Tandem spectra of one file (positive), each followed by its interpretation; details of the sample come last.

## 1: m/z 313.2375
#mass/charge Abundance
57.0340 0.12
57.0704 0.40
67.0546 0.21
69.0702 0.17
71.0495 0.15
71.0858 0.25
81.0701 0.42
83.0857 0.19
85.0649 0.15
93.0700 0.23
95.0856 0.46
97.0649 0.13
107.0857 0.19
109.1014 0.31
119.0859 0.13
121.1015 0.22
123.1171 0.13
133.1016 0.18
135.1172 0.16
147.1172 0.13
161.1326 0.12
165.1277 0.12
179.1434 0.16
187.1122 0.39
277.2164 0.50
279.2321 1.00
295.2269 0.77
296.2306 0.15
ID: Ion formula C18H33O4+; adduct and structure open. Eluted at 305 s.
Annotated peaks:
- 57.0340: C3H5O+
- 57.0704: C4H9+
- 67.0546: C5H7+
- 69.0702: C5H9+
- 71.0495: C4H7O+
- 71.0858: C5H11+
- 81.0701: C6H9+
- 83.0857: C6H11+
- 85.0649: C5H9O+
- 93.0700: C7H9+
- 95.0856: C7H11+
- 97.0649: C6H9O+
- 107.0857: C8H11+
- 109.1014: C8H13+
- 119.0859: C9H11+ (C9H22O4 lost)
- 121.1015: C9H13+ (C9H20O4 lost)
- 123.1171: C9H15+ (C9H18O4 lost)
- 133.1016: C10H13+ (C8H20O4 lost)
- 135.1172: C10H15+ (C8H18O4 lost)
- 147.1172: C11H15+ (C7H18O4 lost)
- 161.1326: C12H17+ (C6H16O4 lost)
- 165.1277: C11H17O+ (C7H16O3 lost)
- 179.1434: C12H19O+ (C6H14O3 lost)
- 277.2164: C18H29O2+ (2 H2O lost)
- 295.2269: C18H31O3+ (H2O lost)

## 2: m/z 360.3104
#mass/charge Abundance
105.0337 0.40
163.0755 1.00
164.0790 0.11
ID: Ion formula C20H42NO4+; adduct and structure open. Another ion of the same compound would help confirm this. Eluted at 314 s.

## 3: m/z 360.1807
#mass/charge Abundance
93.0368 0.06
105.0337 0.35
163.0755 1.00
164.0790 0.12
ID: Tentatively Di(propylene glycol) dibenzoate, CC(COCC(C)OC(=O)c1ccccc1)OC(=O)c1ccccc1 (C20H22O5, [M+NH4]+). Likely class: Benzene and substituted derivatives. Eluted at 317 s.
Annotated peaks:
- 105.0337: C7H5O+
- 163.0755: C10H11O2+ (C10H15NO3 lost)
Chance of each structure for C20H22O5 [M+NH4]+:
- 62% Di(propylene glycol) dibenzoate, CC(COCC(C)OC(=O)c1ccccc1)OC(=O)c1ccccc1
- 14% 2-(2-benzoyloxypropoxy)propyl benzoate, CC(COC(=O)c1ccccc1)OCC(C)OC(=O)c1ccccc1
- 6% 2-(1-benzoyloxypropan-2-yloxy)propyl benzoate, CC(COC(=O)c1ccccc1)OC(C)COC(=O)c1ccccc1
- 4% 3-(3-benzoyloxypropoxy)propyl benzoate, O=C(OCCCOCCCOC(=O)c1ccccc1)c1ccccc1
- 14% other

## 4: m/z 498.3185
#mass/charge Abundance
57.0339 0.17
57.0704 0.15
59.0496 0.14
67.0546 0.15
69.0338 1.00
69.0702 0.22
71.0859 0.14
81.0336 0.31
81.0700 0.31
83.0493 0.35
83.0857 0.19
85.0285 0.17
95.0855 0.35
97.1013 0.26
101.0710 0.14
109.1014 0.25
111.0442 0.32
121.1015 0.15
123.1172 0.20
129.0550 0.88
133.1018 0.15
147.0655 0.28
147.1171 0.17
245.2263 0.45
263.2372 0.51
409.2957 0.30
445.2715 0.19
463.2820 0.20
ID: Precursor loses H2O + NH3 to 463.2820. Low-mass fragments fit 147.1171 C11H15+, 147.0655 C6H11O4+, 133.1018 C10H13+, 129.0550 C6H9O3+, 123.1172 C9H15+, 121.1015 C9H13+, 111.0442 C6H7O2+, 109.1014 C8H13+, 101.0710 C4H9N2O+, 97.1013 C7H13+, 95.0855 C7H11+, 85.0285 C4H5O2+, 83.0857 C6H11+, 83.0493 C5H7O+, 81.0700 C6H9+, 81.0336 C5H5O+, 71.0859 C5H11+, 69.0702 C5H9+, 69.0338 C4H5O+, 67.0546 C5H7+, 59.0496 C3H7O+, 57.0704 C4H9+, 57.0339 C3H5O+. Formula candidates: C23H49NO8P+, score 0.17; C25H44N3O7+, score 0.12. Eluted at 314 s.

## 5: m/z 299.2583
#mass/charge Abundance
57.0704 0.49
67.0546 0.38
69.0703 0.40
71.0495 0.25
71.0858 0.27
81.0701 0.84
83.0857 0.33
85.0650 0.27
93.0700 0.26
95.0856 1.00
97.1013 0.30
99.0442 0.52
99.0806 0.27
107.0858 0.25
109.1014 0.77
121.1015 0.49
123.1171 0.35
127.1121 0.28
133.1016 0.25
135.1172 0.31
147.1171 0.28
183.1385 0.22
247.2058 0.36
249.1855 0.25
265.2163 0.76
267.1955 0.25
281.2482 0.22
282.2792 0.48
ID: Likely the lipid FA 18:1;O (C18H34O3, [M+H]+). Eluted at 307 s.
Annotated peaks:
- 57.0704: C4H9+
- 67.0546: C5H7+
- 69.0703: C5H9+
- 71.0495: C4H7O+
- 71.0858: C5H11+
- 81.0701: C6H9+
- 83.0857: C6H11+
- 85.0650: C5H9O+
- 93.0700: C7H9+
- 95.0856: C7H11+
- 97.1013: C7H13+
- 99.0442: C5H7O2+
- 99.0806: C6H11O+
- 107.0858: C8H11+ (C10H24O3 lost)
- 109.1014: C8H13+ (C10H22O3 lost)
- 121.1015: C9H13+ (C9H22O3 lost)
- 123.1171: C9H15+ (C9H20O3 lost)
- 127.1121: C8H15O+ (C10H20O2 lost)
- 133.1016: C10H13+ (C8H22O3 lost)
- 135.1172: C10H15+ (C8H20O3 lost)
- 147.1171: C11H15+ (C7H20O3 lost)
- 183.1385: C11H19O2+ (C7H16O lost)
- 247.2058: C17H27O+ (CH8O2 lost)
- 265.2163: C17H29O2+ (CH6O lost)
- 281.2482: C18H33O2+ (H2O lost)

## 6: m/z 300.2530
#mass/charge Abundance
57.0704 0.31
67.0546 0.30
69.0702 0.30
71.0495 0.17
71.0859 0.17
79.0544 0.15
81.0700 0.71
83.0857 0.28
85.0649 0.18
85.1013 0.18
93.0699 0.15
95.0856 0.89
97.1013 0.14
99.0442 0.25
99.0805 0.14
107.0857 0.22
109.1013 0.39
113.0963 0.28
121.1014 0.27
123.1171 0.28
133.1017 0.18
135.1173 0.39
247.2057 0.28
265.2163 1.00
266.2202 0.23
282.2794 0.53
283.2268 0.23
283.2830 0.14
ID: Best ion formula, uncertain: C17H34NO3+. Eluted at 305 s.
Annotated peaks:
- 57.0704: C4H9+
- 67.0546: C5H7+
- 69.0702: C5H9+
- 71.0495: C4H7O+
- 71.0859: C5H11+
- 79.0544: C6H7+
- 81.0700: C6H9+
- 83.0857: C6H11+
- 85.0649: C5H9O+
- 85.1013: C6H13+
- 93.0699: C7H9+
- 95.0856: C7H11+
- 97.1013: C7H13+
- 99.0442: C5H7O2+
- 99.0805: C6H11O+
- 107.0857: C8H11+ (C9H23NO3 lost)
- 109.1013: C8H13+ (C9H21NO3 lost)
- 113.0963: C7H13O+ (C10H21NO2 lost)
- 121.1014: C9H13+ (C8H21NO3 lost)
- 123.1171: C9H15+ (C8H19NO3 lost)
- 133.1017: C10H13+ (C7H21NO3 lost)
- 135.1173: C10H15+ (C7H19NO3 lost)
- 247.2057: C17H27O+ (2 H2O + NH3 lost)
- 265.2163: C17H29O2+ (H2O + NH3 lost)
- 283.2268: C17H31O3+ (NH3 lost)

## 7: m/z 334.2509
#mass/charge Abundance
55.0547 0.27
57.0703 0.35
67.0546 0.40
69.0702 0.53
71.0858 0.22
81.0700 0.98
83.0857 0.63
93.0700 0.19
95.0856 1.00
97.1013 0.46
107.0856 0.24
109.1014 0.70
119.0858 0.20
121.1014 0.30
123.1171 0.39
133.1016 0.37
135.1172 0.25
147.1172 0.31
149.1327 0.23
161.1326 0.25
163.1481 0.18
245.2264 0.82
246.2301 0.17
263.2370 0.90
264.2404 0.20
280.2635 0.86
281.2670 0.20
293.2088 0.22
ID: Low-mass fragments fit 163.1481 C12H19+, 161.1326 C12H17+, 149.1327 C11H17+, 147.1172 C11H15+, 135.1172 C10H15+, 133.1016 C10H13+, 123.1171 C9H15+, 121.1014 C9H13+, 119.0858 C9H11+, 109.1014 C8H13+, 107.0856 C8H11+, 97.1013 C7H13+, 95.0856 C7H11+, 93.0700 C7H9+, 83.0857 C6H11+, 81.0700 C6H9+, 71.0858 C5H11+, 69.0702 C5H9+, 67.0546 C5H7+, 57.0703 C4H9+, 55.0547 C4H7+. Eluted at 315 s.

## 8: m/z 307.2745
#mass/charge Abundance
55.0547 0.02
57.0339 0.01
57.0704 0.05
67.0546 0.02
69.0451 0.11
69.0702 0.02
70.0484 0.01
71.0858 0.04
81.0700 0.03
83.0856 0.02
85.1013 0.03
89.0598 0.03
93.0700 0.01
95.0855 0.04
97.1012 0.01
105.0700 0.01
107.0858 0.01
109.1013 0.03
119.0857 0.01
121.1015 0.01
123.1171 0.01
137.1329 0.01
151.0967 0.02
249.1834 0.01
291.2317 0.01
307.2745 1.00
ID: Best ion formula, uncertain: C19H35N2O+. Eluted at 314 s.
Annotated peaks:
- 55.0547: C4H7+
- 57.0339: C3H5O+
- 57.0704: C4H9+
- 67.0546: C5H7+
- 69.0451: C3H5N2+
- 69.0702: C5H9+
- 71.0858: C5H11+
- 81.0700: C6H9+
- 83.0856: C6H11+
- 85.1013: C6H13+
- 93.0700: C7H9+
- 95.0855: C7H11+
- 97.1012: C7H13+
- 105.0700: C8H9+
- 107.0858: C8H11+
- 109.1013: C8H13+ (C11H22N2O lost)
- 119.0857: C9H11+ (C10H24N2O lost)
- 121.1015: C9H13+ (C10H22N2O lost)
- 123.1171: C9H15+ (C10H20N2O lost)
- 137.1329: C10H17+ (C9H18N2O lost)
- 307.2745: precursor

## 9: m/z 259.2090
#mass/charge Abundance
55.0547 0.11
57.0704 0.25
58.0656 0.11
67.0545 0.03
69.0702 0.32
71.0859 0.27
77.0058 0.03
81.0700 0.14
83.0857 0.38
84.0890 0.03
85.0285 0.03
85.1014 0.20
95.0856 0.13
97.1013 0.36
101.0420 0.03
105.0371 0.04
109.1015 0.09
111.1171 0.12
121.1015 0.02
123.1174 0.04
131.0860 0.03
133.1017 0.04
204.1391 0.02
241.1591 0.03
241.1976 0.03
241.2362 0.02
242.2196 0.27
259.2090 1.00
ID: Best ion formula, uncertain: C15H31OS+. Eluted at 313 s.
Annotated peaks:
- 55.0547: C4H7+
- 57.0704: C4H9+
- 67.0545: C5H7+ (C10H24OS lost)
- 69.0702: C5H9+ (C10H22OS lost)
- 71.0859: C5H11+ (C10H20OS lost)
- 77.0058: C2H5OS+ (C13H26 lost)
- 81.0700: C6H9+ (C9H22OS lost)
- 83.0857: C6H11+ (C9H20OS lost)
- 85.1014: C6H13+ (C9H18OS lost)
- 95.0856: C7H11+ (C8H20OS lost)
- 97.1013: C7H13+ (C8H18OS lost)
- 101.0420: C5H9S+ (C10H22O lost)
- 105.0371: C4H9OS+ (C11H22 lost)
- 109.1015: C8H13+ (C7H18OS lost)
- 111.1171: C8H15+ (C7H16OS lost)
- 121.1015: C9H13+ (C6H18OS lost)
- 123.1174: C9H15+ (C6H16OS lost)
- 259.2090: precursor

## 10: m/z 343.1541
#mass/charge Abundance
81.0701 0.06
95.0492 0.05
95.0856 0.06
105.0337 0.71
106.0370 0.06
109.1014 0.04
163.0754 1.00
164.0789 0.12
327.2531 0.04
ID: Tentatively Di(propylene glycol) dibenzoate, CC(COCC(C)OC(=O)c1ccccc1)OC(=O)c1ccccc1 (C20H22O5, [M+H]+). Eluted at 316 s.
Annotated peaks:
- 81.0701: C6H9+
- 95.0492: C6H7O+
- 95.0856: C7H11+
- 105.0337: C7H5O+
- 109.1014: C8H13+
- 163.0754: C10H11O2+ (C10H12O3 lost)
Chance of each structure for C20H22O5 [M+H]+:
- 58% Di(propylene glycol) dibenzoate, CC(COCC(C)OC(=O)c1ccccc1)OC(=O)c1ccccc1
- 11% 2-(2-benzoyloxypropoxy)propyl benzoate, CC(COC(=O)c1ccccc1)OCC(C)OC(=O)c1ccccc1
- 10% 3-(3-benzoyloxypropoxy)propyl benzoate, O=C(OCCCOCCCOC(=O)c1ccccc1)c1ccccc1
- 9% 2-(1-benzoyloxypropan-2-yloxy)propyl benzoate, CC(COC(=O)c1ccccc1)OC(C)COC(=O)c1ccccc1
- 12% other

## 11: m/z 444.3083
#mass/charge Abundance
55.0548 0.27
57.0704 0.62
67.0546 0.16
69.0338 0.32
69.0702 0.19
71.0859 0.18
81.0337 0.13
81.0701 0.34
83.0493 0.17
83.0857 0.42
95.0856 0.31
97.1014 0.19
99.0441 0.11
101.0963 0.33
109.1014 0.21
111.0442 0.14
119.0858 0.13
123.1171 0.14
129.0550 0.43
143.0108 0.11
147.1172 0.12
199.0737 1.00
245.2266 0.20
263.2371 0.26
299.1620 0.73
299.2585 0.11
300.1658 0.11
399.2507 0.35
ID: Precursor loses C2H7N to 399.2507. Low-mass fragments fit 147.1172 C11H15+, 129.0550 C6H9O3+, 123.1171 C9H15+, 119.0858 C9H11+, 111.0442 C6H7O2+, 109.1014 C8H13+, 101.0963 C6H13O+, 99.0441 C5H7O2+, 97.1014 C7H13+, 95.0856 C7H11+, 83.0857 C6H11+, 83.0493 C5H7O+, 81.0701 C6H9+, 81.0337 C5H5O+, 71.0859 C5H11+, 69.0702 C5H9+, 69.0338 C4H5O+, 67.0546 C5H7+, 57.0704 C4H9+, 55.0548 C4H7+. Eluted at 315 s.

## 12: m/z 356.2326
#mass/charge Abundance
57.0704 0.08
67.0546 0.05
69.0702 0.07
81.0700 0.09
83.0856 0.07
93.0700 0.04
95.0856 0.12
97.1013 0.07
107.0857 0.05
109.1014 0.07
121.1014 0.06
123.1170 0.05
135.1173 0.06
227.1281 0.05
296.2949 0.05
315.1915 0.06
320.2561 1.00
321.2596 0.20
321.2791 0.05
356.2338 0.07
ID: Precursor loses HCl to 320.2561. Low-mass fragments fit 135.1173 C10H15+, 121.1014 C9H13+, 109.1014 C8H13+, 97.1013 C7H13+, 95.0856 C7H11+, 83.0856 C6H11+, 81.0700 C6H9+, 69.0702 C5H9+, 67.0546 C5H7+, 57.0704 C4H9+. Eluted at 315 s.

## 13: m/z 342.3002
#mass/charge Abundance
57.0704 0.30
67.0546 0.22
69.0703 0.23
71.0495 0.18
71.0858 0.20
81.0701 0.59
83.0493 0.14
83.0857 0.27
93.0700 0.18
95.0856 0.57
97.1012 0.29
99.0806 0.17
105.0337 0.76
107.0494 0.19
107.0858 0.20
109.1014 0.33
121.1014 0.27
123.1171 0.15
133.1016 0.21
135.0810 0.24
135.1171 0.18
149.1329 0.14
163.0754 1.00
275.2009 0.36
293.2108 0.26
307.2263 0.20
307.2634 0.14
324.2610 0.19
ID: Best ion formula, uncertain: C20H40NO3+. Eluted at 313 s.
Annotated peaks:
- 57.0704: C4H9+
- 67.0546: C5H7+
- 69.0703: C5H9+
- 71.0495: C4H7O+
- 71.0858: C5H11+
- 81.0701: C6H9+
- 83.0493: C5H7O+
- 83.0857: C6H11+
- 93.0700: C7H9+
- 95.0856: C7H11+
- 97.1012: C7H13+
- 99.0806: C6H11O+
- 105.0337: C7H5O+
- 107.0494: C7H7O+
- 107.0858: C8H11+
- 109.1014: C8H13+
- 121.1014: C9H13+
- 123.1171: C9H15+
- 133.1016: C10H13+
- 135.0810: C9H11O+
- 135.1171: C10H15+
- 149.1329: C11H17+ (C9H23NO3 lost)
- 307.2634: C20H35O2+ (H2O + NH3 lost)

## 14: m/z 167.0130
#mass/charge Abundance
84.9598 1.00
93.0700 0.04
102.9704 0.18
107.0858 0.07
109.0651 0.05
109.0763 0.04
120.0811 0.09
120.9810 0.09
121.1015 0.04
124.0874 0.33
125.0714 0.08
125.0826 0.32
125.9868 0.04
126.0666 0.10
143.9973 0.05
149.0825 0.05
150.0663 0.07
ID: Unassigned. Eluted at 306 s.

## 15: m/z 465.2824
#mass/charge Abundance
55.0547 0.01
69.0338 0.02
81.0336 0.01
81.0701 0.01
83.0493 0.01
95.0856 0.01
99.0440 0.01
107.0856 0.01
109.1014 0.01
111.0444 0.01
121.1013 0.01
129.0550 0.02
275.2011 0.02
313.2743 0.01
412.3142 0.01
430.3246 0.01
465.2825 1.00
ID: Likely formula C24H42O7 ([M+Na]+, ion C24H42NaO7+). Another ion of the same compound would help confirm this. Eluted at 307 s.
Annotated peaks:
- 55.0547: C4H7+
- 69.0338: C4H5O+
- 81.0336: C5H5O+
- 81.0701: C6H9+
- 83.0493: C5H7O+
- 95.0856: C7H11+
- 99.0440: C5H7O2+
- 107.0856: C8H11+
- 109.1014: C8H13+
- 111.0444: C6H7O2+
- 121.1013: C9H13+
- 129.0550: C6H9O3+
- 275.2011: C18H27O2+ (C6H15NaO5 lost)
- 313.2743: C19H37O3+ (C5H5NaO4 lost)
- 465.2825: precursor

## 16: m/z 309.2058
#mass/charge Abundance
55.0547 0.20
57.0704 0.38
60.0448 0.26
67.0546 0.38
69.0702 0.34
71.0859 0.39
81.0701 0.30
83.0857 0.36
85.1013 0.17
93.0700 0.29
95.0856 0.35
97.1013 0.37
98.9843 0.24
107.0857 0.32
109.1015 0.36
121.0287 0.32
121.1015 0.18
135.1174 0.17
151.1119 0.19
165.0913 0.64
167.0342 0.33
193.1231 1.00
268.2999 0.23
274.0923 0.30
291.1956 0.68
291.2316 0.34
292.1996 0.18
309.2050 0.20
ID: Likely formula C18H28O4 ([M+H]+, ion C18H29O4+). Eluted at 308 s.
Annotated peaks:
- 55.0547: C4H7+
- 57.0704: C4H9+
- 67.0546: C5H7+
- 69.0702: C5H9+
- 71.0859: C5H11+
- 81.0701: C6H9+
- 83.0857: C6H11+
- 85.1013: C6H13+
- 93.0700: C7H9+
- 95.0856: C7H11+
- 97.1013: C7H13+
- 107.0857: C8H11+
- 109.1015: C8H13+
- 121.0287: C7H5O2+ (C11H24O2 lost)
- 121.1015: C9H13+ (C9H16O4 lost)
- 135.1174: C10H15+ (C8H14O4 lost)
- 151.1119: C10H15O+ (C8H14O3 lost)
- 165.0913: C10H13O2+ (C8H16O2 lost)
- 167.0342: C8H7O4+ (C10H22 lost)
- 193.1231: C12H17O2+ (C6H12O2 lost)
- 291.1956: C18H27O3+ (H2O lost)
- 309.2050: precursor

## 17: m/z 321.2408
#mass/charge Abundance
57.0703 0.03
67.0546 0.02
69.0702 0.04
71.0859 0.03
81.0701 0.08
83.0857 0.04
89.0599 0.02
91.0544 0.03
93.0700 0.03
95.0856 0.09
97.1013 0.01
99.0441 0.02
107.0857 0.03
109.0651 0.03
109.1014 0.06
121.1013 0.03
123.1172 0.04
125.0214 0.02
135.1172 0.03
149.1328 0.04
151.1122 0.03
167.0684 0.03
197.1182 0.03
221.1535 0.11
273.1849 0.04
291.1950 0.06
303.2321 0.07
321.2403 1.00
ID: Best ion formula, uncertain: C18H34NaO3+. This scan alone may not settle the call. Eluted at 312 s.
Annotated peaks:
- 57.0703: C4H9+
- 67.0546: C5H7+
- 69.0702: C5H9+
- 71.0859: C5H11+
- 81.0701: C6H9+
- 83.0857: C6H11+
- 91.0544: C7H7+
- 93.0700: C7H9+
- 95.0856: C7H11+
- 97.1013: C7H13+
- 99.0441: C5H7O2+
- 107.0857: C8H11+
- 109.0651: C7H9O+
- 109.1014: C8H13+
- 121.1013: C9H13+
- 123.1172: C9H15+ (C9H19NaO3 lost)
- 125.0214: C4H6NaO3+ (C14H28 lost)
- 135.1172: C10H15+ (C8H19NaO3 lost)
- 149.1328: C11H17+ (C7H17NaO3 lost)
- 151.1122: C10H15O+ (C8H19NaO2 lost)
- 167.0684: C7H12NaO3+ (C11H22 lost)
- 321.2403: precursor

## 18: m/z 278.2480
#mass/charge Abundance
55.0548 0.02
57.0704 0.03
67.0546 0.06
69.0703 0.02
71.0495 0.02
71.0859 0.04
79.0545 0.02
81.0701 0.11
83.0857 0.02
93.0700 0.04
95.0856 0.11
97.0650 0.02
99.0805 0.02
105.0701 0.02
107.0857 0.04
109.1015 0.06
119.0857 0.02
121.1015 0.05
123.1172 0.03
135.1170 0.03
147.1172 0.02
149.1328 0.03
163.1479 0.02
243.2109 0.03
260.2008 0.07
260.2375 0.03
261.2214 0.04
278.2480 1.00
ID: Likely the lipid FA 18:3 amide (C18H31NO, [M+H]+). Eluted at 307 s.
Annotated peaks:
- 55.0548: C4H7+
- 57.0704: C4H9+
- 67.0546: C5H7+
- 69.0703: C5H9+
- 71.0495: C4H7O+
- 71.0859: C5H11+
- 79.0545: C6H7+ (C12H25NO lost)
- 81.0701: C6H9+ (C12H23NO lost)
- 83.0857: C6H11+ (C12H21NO lost)
- 93.0700: C7H9+ (C11H23NO lost)
- 95.0856: C7H11+ (C11H21NO lost)
- 97.0650: C6H9O+ (C12H23N lost)
- 99.0805: C6H11O+ (C12H21N lost)
- 105.0701: C8H9+ (C10H23NO lost)
- 107.0857: C8H11+ (C10H21NO lost)
- 109.1015: C8H13+ (C10H19NO lost)
- 119.0857: C9H11+ (C9H21NO lost)
- 121.1015: C9H13+ (C9H19NO lost)
- 123.1172: C9H15+ (C9H17NO lost)
- 135.1170: C10H15+ (C8H17NO lost)
- 147.1172: C11H15+ (C7H17NO lost)
- 149.1328: C11H17+ (C7H15NO lost)
- 163.1479: C12H19+ (C6H13NO lost)
- 243.2109: C18H27+ (H2O + NH3 lost)
- 260.2375: C18H30N+ (H2O lost)
- 261.2214: C18H29O+ (NH3 lost)
- 278.2480: precursor

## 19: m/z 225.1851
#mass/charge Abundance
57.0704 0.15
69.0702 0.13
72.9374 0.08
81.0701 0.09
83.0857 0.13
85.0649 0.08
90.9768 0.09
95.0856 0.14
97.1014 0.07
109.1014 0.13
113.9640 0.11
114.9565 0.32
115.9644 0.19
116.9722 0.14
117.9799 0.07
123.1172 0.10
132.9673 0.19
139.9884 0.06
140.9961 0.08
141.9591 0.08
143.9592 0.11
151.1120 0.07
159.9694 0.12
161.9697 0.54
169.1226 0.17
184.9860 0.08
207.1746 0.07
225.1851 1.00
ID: Best ion formula, uncertain: C14H25O2+. Eluted at 312 s.

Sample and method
Organism: Mus musculus
Instrument: Q Exactive
Time: 10 weeks
Material: blood plasma
Title: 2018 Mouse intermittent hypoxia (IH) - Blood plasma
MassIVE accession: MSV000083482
